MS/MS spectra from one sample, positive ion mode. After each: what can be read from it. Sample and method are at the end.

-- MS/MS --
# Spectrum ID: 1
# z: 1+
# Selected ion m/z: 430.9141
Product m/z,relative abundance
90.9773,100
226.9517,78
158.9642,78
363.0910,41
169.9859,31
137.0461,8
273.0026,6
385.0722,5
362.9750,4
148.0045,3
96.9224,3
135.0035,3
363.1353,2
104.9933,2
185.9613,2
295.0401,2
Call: Probably not a sample metabolite as such: salt cluster ion, C6H6O12Na7+. Estimated probability 0.84. Retention 21 s.

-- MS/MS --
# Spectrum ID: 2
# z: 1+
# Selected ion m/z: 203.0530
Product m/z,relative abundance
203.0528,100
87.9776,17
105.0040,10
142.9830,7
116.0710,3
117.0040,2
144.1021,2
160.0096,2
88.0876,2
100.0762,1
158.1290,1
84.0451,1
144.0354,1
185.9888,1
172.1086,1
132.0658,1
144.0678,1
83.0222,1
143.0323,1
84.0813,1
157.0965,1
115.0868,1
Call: Tentative composition C6H12NaO6+. A better scan would help confirm this. Retention 22 s.

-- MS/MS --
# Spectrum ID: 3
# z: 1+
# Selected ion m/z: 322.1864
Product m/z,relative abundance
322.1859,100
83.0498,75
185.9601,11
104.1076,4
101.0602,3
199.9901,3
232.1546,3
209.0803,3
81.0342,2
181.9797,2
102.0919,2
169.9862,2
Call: Low-mass fragments fit 83.0498 C5H7O+. Candidate ion formulas, none certain: C14H28NO7+ (score 0.45, explains 68%). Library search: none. Retention 22 s.

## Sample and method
Sample origin: Mus musculus
Acquired on: Q Exactive
Method: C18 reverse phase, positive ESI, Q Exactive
Health: healthy
Material: feces
Extract: methanol-water (4:1)
Study: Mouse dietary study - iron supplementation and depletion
Tags: Dietary study, iron, metals
Accession: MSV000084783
